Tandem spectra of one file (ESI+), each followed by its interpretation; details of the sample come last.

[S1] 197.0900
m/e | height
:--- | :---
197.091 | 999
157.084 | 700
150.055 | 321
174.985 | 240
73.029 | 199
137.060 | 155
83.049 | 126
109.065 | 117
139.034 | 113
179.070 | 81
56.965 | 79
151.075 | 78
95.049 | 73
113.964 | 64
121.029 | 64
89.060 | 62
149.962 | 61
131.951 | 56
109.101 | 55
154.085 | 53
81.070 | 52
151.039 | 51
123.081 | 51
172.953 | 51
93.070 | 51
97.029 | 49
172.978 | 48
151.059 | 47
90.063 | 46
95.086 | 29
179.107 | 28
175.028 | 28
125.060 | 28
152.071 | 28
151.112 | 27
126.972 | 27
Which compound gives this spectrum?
C7H14N2NaO3+; most likely C7H14N2O3 as [M+Na]+. No structure assigned. Another ion of the same compound would help confirm this. It comes off at 0.7 min.
Fragment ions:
  m/z 73.029 C3H5O2+
  m/z 81.070 C6H9+
  m/z 83.049 C5H7O+
  m/z 89.060 C4H9O2+
  m/z 93.070 C7H9+
  m/z 95.049 C6H7O+
  m/z 95.086 C7H11+
  m/z 97.029 C5H5O2+
  m/z 109.065 C7H9O+ loss of H5N2NaO2
  m/z 154.085 C6H13NNaO2+ loss of HNCO
  m/z 157.084 C6H14NaO3+ loss of CN2
  m/z 197.091 C7H14N2NaO3+ precursor

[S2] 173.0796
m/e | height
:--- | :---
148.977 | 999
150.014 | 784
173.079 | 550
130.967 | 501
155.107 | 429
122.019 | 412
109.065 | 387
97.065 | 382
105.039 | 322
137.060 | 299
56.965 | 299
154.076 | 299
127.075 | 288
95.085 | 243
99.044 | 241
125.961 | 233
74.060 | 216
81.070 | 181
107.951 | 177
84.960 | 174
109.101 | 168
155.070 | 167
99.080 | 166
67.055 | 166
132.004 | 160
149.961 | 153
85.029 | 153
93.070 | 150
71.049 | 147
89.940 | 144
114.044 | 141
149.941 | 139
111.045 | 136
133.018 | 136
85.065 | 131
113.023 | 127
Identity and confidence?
Losses from the precursor: CH2O2 to 127.075. Small ions: 113.023 C5H5O3+, 111.045 C6H7O2+, 95.085 C7H11+, 93.070 C7H9+, 85.029 C4H5O2+, 81.070 C6H9+, 67.055 C5H7+. It comes off at 0.7 min.

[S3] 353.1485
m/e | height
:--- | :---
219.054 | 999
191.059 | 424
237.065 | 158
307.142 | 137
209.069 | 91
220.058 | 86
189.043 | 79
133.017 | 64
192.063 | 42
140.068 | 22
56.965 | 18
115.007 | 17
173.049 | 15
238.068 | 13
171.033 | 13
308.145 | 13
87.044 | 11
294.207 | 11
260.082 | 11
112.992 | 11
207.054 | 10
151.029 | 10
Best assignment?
Ranked ion formulas (unconfirmed): C12H25N4O6S+ (score 0.10, explains 88%). Losses from the precursor: CH2O2 to 307.142. It comes off at 0.7 min.

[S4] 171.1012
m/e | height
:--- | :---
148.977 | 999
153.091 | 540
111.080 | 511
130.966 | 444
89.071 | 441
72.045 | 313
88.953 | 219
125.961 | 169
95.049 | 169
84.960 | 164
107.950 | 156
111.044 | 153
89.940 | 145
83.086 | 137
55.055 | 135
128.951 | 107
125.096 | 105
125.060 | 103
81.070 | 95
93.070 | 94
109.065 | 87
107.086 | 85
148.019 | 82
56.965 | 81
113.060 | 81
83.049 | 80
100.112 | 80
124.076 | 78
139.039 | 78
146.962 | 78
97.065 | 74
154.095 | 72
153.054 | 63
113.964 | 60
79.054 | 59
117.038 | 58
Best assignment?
C9H15O3+; most likely C9H14O3 as [M+H]+. No structure assigned. Much of the strong signal is not assigned to this ion. It comes off at 0.7 min.

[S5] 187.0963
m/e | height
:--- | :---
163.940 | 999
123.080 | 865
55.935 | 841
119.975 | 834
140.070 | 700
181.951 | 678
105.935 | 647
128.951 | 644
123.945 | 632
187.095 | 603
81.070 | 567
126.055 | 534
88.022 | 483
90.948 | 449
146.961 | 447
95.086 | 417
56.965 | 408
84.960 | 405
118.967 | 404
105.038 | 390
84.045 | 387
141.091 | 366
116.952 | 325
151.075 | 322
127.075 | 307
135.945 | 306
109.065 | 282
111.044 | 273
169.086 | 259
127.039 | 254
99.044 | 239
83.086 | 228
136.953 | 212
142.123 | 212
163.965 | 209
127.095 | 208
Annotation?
Losses from the precursor: 2 H2O to 151.075, CH2O2 to 141.091, C2H4O2 to 127.075, CH2O2 + H2O to 123.080. Small ions: 95.086 C7H11+, 83.086 C6H11+, 81.070 C6H9+. It comes off at 0.7 min.

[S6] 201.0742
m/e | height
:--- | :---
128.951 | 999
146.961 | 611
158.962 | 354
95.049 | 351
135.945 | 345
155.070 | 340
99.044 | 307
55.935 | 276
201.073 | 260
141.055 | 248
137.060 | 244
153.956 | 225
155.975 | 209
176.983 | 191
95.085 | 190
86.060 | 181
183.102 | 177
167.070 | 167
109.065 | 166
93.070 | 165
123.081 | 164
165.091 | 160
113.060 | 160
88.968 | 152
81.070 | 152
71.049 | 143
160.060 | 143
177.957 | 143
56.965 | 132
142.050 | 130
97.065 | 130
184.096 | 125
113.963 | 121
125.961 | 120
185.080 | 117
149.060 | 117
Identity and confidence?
Best ion formula, uncertain: C9H13O5+. This scan alone may not settle the call. Much of the strong signal is not assigned to this ion. It comes off at 0.7 min.

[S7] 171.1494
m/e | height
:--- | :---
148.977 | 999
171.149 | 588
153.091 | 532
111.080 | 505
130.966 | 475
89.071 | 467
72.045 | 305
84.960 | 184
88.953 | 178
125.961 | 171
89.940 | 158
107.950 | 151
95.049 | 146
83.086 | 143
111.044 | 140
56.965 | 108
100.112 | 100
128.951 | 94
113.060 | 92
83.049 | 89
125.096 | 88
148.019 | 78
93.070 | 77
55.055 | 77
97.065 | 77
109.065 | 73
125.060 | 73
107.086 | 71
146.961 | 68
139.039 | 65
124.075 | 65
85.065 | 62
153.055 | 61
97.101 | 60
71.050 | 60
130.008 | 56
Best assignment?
Best ion formula, uncertain: C9H19N2O+. Much of the strong signal is not assigned to this ion. It comes off at 0.7 min.

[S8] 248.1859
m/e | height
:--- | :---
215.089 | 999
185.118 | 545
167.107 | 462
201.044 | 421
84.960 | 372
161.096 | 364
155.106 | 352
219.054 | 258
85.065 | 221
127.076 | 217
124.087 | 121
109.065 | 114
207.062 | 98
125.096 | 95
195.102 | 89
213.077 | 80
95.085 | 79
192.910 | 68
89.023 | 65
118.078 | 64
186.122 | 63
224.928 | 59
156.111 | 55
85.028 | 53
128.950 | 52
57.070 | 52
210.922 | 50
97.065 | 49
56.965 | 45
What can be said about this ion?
C12H26NO4+; most likely C12H22O4 as [M+NH4]+. No structure assigned. It comes off at 0.7 min.

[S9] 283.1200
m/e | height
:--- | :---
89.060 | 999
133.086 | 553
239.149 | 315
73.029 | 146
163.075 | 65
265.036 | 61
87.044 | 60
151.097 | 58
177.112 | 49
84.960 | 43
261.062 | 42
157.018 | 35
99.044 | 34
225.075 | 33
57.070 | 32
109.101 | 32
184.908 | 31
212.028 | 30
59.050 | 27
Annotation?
Ranked ion formulas (unconfirmed): C11H23O6S+ (score 0.41, explains 79%). Small ions: 89.060 C4H9O2+, 87.044 C4H7O2+, 73.029 C3H5O2+. Often a marker: 89.060 (polyethylene glycol unit); isomers are possible. It comes off at 0.7 min.

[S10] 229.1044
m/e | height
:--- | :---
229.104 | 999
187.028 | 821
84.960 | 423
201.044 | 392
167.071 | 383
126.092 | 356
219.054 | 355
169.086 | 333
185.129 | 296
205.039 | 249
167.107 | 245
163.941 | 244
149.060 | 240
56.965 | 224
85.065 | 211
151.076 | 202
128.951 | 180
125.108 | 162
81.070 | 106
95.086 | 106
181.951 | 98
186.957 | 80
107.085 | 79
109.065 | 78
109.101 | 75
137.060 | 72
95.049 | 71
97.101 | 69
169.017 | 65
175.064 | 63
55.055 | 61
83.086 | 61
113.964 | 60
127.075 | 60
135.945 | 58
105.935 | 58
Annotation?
Ion formula C9H18NaO5+; adduct and structure open. This scan alone may not settle the call. Much of the strong signal is not assigned to this ion. It comes off at 0.8 min.

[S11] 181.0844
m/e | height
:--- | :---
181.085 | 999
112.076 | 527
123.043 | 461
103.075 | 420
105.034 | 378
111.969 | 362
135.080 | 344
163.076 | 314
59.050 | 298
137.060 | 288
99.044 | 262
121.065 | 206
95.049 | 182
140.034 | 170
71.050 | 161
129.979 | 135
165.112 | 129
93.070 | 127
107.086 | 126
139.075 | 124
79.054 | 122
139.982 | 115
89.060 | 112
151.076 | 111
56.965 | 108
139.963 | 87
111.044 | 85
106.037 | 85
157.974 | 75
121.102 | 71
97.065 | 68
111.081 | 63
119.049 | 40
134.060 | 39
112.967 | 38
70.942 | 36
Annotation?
Best ion formula, uncertain: C8H14NaO3+. This spectrum alone may not be enough to confirm it. It comes off at 0.8 min.

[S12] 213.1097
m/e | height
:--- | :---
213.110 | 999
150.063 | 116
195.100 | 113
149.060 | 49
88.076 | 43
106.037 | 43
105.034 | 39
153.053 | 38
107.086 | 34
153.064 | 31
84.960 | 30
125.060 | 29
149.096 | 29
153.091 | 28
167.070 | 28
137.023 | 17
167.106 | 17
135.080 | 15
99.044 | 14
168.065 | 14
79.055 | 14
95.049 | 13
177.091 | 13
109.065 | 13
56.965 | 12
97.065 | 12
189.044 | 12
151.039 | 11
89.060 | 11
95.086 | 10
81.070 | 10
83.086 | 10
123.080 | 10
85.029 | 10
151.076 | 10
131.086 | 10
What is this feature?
Best ion formula, uncertain: C9H18NaO4+. This spectrum alone may not be enough to confirm it. It comes off at 0.8 min.

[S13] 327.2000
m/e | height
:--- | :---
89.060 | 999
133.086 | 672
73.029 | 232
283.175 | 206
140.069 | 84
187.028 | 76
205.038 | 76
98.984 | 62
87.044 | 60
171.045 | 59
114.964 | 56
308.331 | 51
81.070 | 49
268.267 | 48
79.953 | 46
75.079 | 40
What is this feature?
Tentatively heptaethylene glycol, OCCOCCOCCOCCOCCOCCOCCO (C14H30O8, [M+H]+). Likely class: Organooxygen compounds. It comes off at 0.8 min.
Ranked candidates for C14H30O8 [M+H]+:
  heptaethylene glycol, OCCOCCOCCOCCOCCOCCOCCO: 57%
  other: 43%
Fragment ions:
  m/z 73.029 C3H5O2+
  m/z 75.079 C4H11O+
  m/z 81.070 C6H9+
  m/z 87.044 C4H7O2+
  m/z 89.060 C4H9O2+
  m/z 133.086 C6H13O3+
  m/z 283.175 C12H27O7+ loss of C2H4O

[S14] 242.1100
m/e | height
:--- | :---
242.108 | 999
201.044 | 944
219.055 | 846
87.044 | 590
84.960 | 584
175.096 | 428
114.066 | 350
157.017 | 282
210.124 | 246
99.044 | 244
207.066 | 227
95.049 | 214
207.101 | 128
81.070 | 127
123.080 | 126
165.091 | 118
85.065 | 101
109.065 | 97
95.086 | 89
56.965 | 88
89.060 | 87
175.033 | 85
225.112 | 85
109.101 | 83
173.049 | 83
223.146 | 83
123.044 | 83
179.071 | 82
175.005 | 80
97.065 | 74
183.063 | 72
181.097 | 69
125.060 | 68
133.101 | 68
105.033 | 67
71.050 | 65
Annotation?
Small ions: 89.060 C4H9O2+, 87.044 C4H7O2+, 71.050 C4H7O+. It comes off at 0.8 min.

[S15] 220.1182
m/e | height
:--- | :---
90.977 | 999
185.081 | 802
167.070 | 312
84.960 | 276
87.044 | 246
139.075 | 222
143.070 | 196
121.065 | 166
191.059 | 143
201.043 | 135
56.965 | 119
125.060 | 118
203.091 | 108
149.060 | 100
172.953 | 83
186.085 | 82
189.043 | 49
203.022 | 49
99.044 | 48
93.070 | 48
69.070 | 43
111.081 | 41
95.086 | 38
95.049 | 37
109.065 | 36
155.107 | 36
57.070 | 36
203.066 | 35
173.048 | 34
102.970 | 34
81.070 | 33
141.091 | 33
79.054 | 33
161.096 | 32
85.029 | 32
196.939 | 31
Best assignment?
C9H18NO5+; most likely C9H14O5 as [M+NH4]+. No structure assigned. It comes off at 0.8 min.
Fragment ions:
  m/z 69.070 C5H9+
  m/z 87.044 C4H7O2+
  m/z 93.070 C7H9+
  m/z 99.044 C5H7O2+
  m/z 111.081 C7H11O+
  m/z 121.065 C8H9O+ loss of CH9NO4
  m/z 125.060 C7H9O2+ loss of C2H9NO3
  m/z 139.075 C8H11O2+ loss of CH7NO3
  m/z 143.070 C7H11O3+ loss of C2H7NO2
  m/z 149.060 C9H9O2+ loss of H9NO3
  m/z 167.070 C9H11O3+ loss of 2 H2O + NH3
  m/z 185.081 C9H13O4+ loss of H2O + NH3
  m/z 203.091 C9H15O5+ loss of NH3

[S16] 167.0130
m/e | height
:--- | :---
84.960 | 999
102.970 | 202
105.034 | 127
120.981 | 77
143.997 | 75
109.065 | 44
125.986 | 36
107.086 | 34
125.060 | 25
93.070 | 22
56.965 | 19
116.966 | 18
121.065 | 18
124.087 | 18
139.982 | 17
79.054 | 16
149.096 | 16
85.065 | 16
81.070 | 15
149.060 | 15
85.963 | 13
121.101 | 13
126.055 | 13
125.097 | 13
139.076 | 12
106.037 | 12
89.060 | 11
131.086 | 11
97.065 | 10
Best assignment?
Likely inorganic or metal-containing ion. It comes off at 0.8 min.

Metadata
Organism: Homo sapiens
Acquired on: Q Exactive
Study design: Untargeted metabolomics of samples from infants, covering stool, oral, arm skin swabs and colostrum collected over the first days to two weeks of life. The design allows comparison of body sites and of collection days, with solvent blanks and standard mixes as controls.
Extract: ethanol-water (9:1)
Material: oral cavity swab
Method: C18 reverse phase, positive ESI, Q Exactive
Time: day 3
MassIVE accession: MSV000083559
